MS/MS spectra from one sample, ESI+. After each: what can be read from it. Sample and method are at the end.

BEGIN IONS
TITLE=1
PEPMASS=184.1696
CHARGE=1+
184.169 100 C11H22NO+ precursor
167.143 53 C11H19O+ (loss of NH3)
149.133 68 C11H17+ (loss of H2O + NH3)
138.990 10
128.107 9 C7H14NO+ (loss of C4H8)
125.132 11 C9H17+ (loss of C2H5NO)
125.097 6 C8H13O+ (loss of C3H9N)
123.117 5 C9H15+ (loss of C2H7NO)
121.101 11 C9H13+ (loss of C2H9NO)
120.979 8
114.091 18 C6H12NO+ (loss of C5H10)
111.080 14 C7H11O+ (loss of C4H11N)
109.101 11 C8H13+ (loss of C3H9NO)
107.085 14 C8H11+ (loss of C3H11NO)
106.963 20
100.076 17 C5H10NO+ (loss of C6H12)
97.101 7 C7H13+ (loss of C4H9NO)
97.065 13 C6H9O+ (loss of C5H13N)
95.085 10 C7H11+ (loss of C4H11NO)
93.070 11 C7H9+ (loss of C4H13NO)
88.953 78
87.956 6
86.060 8 C4H8NO+ (loss of C7H14)
83.085 39 C6H11+
81.070 9 C6H9+
69.070 28 C5H9+
57.070 9 C4H9+
55.055 6 C4H7+
END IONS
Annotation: Likely formula C11H21NO ([M+H]+, ion C11H22NO+). Estimated probability 0.77. Observed at 644 s.

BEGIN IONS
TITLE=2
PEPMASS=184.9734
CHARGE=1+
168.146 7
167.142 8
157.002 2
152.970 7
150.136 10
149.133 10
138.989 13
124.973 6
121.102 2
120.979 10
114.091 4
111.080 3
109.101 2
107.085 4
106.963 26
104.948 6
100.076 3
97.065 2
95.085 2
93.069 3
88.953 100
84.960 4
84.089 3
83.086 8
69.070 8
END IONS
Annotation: Reads as inorganic or metal-containing ion. Estimated probability 0.80. Observed at 644 s.

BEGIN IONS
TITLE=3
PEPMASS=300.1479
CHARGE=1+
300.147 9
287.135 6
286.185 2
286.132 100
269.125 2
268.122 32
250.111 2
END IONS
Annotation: Mass differences fit CH4O to 268.122. Ranked ion formulas (unconfirmed): C14H23ClN3O2+ (78% of fragment height). Observed at 644 s.

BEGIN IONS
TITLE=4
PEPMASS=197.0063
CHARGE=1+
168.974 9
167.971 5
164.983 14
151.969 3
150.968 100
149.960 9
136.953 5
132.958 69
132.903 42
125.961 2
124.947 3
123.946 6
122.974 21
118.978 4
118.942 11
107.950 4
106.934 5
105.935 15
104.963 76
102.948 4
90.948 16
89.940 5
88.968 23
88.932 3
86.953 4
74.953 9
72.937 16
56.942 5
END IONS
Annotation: Reads as inorganic or metal-containing ion. Estimated probability 0.80. Observed at 644 s.

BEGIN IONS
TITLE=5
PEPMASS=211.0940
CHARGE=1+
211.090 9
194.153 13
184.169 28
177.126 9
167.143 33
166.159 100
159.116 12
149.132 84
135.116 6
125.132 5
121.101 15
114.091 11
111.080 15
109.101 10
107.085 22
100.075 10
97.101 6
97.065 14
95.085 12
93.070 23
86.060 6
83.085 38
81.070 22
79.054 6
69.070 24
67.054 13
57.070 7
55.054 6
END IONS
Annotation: Likely formula C9H16O4 ([M+Na]+, ion C9H16NaO4+). Some main peaks are unassigned, so the spectrum may be mixed. Observed at 645 s.

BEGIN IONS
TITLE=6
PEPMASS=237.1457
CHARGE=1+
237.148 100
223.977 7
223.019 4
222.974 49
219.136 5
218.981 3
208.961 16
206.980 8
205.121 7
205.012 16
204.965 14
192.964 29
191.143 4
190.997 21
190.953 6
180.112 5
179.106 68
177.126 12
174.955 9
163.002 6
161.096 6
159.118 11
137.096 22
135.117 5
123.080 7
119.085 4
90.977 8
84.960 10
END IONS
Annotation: Mass differences fit C2H4O2 to 177.126. Observed at 645 s.

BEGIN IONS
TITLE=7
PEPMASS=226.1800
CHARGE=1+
213.155 4
212.164 74 C12H22NO2+ (loss of CH2)
194.153 8 C12H20NO+ (loss of CH4O)
176.142 3
167.166 4
166.159 100 C11H20N+ (loss of C2H4O2)
149.132 16 C11H17+ (loss of C2H7NO2)
124.112 6 C8H14N+
121.101 6 C9H13+
110.096 7 C7H12N+
109.101 2
107.085 8 C8H11+
96.081 6 C6H10N+
95.085 3
93.070 8 C7H9+
90.977 6
86.096 2
84.959 3
84.080 2
83.085 5 C6H11+
82.065 2
81.070 8 C6H9+
69.070 3
67.054 3
END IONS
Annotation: Likely formula C13H23NO2 ([M+H]+, ion C13H24NO2+). Estimated probability 0.73. Observed at 645 s.
Ranked candidates for C13H23NO2 [M+H]+: methyl 11-cyanoundecanoate, COC(=O)CCCCCCCCCCC#N (16%) | other (84%)

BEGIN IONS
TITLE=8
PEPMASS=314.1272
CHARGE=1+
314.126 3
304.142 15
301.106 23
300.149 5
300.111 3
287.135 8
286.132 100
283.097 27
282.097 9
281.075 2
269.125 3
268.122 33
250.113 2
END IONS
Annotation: Mass differences fit CO to 286.132, CH2O2 to 268.122. Ranked ion formulas (unconfirmed): C14H21ClN3O3+ (49% of fragment height). Observed at 646 s.

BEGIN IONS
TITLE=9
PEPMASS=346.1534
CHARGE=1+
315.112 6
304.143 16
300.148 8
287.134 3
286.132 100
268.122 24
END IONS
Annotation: Mass differences fit C2H2O to 304.143, C2H4O2 to 286.132. Observed at 646 s.

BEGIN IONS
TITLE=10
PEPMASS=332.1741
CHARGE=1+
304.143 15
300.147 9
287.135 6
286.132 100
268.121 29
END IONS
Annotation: Mass differences fit C2H4 to 304.143, C2H6O to 286.132. Observed at 646 s.

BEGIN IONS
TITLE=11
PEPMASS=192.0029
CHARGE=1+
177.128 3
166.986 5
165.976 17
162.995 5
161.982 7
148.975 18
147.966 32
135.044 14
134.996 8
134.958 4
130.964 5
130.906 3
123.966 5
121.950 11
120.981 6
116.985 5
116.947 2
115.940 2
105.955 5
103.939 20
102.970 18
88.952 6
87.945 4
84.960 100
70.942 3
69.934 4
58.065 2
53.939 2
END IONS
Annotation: Reads as inorganic or metal-containing ion. Estimated probability 0.80. Observed at 647 s.

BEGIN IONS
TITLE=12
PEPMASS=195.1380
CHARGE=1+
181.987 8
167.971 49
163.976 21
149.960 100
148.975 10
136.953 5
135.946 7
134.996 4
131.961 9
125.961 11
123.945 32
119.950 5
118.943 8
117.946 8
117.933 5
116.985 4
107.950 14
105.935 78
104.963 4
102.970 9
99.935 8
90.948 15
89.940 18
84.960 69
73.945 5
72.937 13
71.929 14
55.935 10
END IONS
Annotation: Reads as inorganic or metal-containing ion. Estimated probability 0.80. Observed at 647 s.

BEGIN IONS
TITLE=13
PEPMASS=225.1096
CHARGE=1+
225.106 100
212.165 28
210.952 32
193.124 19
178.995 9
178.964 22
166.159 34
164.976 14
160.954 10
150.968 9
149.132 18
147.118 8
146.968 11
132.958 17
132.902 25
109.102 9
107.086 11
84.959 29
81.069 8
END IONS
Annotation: Unassigned. Observed at 648 s.

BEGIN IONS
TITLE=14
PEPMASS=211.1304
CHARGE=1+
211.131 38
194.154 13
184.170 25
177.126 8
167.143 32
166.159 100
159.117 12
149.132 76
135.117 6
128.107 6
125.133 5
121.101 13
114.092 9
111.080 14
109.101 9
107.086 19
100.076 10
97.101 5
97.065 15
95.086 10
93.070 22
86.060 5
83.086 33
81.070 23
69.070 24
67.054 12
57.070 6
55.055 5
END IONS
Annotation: Tentative composition C10H20NaO3+. Observed at 648 s.

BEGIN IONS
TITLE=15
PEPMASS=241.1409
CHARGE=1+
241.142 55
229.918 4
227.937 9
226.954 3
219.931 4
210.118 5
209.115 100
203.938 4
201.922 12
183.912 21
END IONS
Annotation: Reads as inorganic or metal-containing ion. Estimated probability 0.80. Observed at 649 s.

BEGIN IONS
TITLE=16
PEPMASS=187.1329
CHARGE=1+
187.129 7
173.117 34 C9H17O3+ (loss of CH2)
172.992 9
155.106 13 C9H15O2+ (loss of CH4O)
155.029 7
144.997 5
141.014 49
140.940 10
137.096 6 C9H13O+ (loss of CH6O2)
130.981 3
123.003 9
122.929 6
119.085 8 C9H11+ (loss of CH8O3)
116.965 4
113.019 23
111.080 3
110.104 4
109.101 100 C8H13+ (loss of C2H6O3)
108.959 5
106.943 4
95.086 7 C7H11+ (loss of C3H8O3)
90.903 3
88.022 7
85.064 3
83.086 9 C6H11+
81.070 6 C6H9+
80.945 3
67.054 43 C5H7+
END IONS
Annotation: Likely formula C10H18O3 ([M+H]+, ion C10H19O3+). Estimated probability 0.87. Observed at 650 s.
Ranked candidates for C10H18O3 [M+H]+: Methyl 9-oxononanoate, COC(=O)CCCCCCCC=O (11%) | methyl 8-oxononanoate, COC(=O)CCCCCCC(C)=O (5%) | other (84%)

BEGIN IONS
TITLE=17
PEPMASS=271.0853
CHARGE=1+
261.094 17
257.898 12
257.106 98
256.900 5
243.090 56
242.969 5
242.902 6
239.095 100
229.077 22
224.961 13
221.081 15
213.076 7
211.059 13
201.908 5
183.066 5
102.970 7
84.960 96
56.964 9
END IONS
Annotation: Reads as calcium adduct ion (CaC11H19O5+). Estimated probability 0.52. Observed at 650 s.

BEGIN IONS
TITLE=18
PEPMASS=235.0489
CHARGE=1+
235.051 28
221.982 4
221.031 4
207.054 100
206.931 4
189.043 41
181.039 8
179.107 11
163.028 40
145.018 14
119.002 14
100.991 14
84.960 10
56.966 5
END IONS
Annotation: Reads as metal adduct ion. Estimated probability 0.90. Observed at 650 s.

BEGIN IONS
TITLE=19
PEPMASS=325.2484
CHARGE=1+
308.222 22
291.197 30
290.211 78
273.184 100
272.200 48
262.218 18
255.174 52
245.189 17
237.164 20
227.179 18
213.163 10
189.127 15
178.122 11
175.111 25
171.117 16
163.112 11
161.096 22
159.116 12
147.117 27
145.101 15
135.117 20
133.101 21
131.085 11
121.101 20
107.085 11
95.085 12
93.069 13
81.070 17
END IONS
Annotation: Mass differences fit NH3 to 308.222, H2O + NH3 to 290.211. Ranked ion formulas (unconfirmed): C18H33N2O3+ (66% of fragment height). Top candidate: [M+H]+ of C18H32N2O3. Assuming C18H33N2O3+: fragments: 308.222 C18H30NO3+, 290.211 C18H28NO2+, 272.200 C18H26NO+, 245.189 C17H25O+, 227.179 C17H23+, 213.163 C16H21+, 178.122 C11H16NO+, 175.111 C12H15O+, 171.117 C13H15+, 163.112 C11H15O+, 161.096 C11H13O+, 159.116 C12H15+, 147.117 C11H15+, 145.101 C11H13+, 135.117 C10H15+, 133.101 C10H13+, 131.085 C10H11+, 121.101 C9H13+, 107.085 C8H11+, 95.085 C7H11+, 93.069 C7H9+, 81.070 C6H9+. Observed at 653 s.

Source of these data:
Source: Mus musculus
MS platform: Q Exactive HF
Material: pancreatic islets
Study: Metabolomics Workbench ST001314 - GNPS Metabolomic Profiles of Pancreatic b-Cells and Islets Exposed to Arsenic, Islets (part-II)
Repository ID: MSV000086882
